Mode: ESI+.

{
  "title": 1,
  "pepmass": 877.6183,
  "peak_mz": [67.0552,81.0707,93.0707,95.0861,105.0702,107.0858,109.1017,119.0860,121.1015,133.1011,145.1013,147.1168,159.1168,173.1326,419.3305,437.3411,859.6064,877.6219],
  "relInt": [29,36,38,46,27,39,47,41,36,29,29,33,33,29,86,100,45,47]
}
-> Fragments with one fitting formula: 173.1326 C13H17+, 159.1168 C12H15+, 147.1168 C11H15+, 145.1013 C11H13+, 133.1011 C10H13+, 121.1015 C9H13+, 119.0860 C9H11+, 109.1017 C8H13+, 107.0858 C8H11+, 105.0702 C8H9+, 95.0861 C7H11+. Collision energy 27.5.

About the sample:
Source given for the study: Astragalus membranaceus
Acquired on: Q Exactive
Study: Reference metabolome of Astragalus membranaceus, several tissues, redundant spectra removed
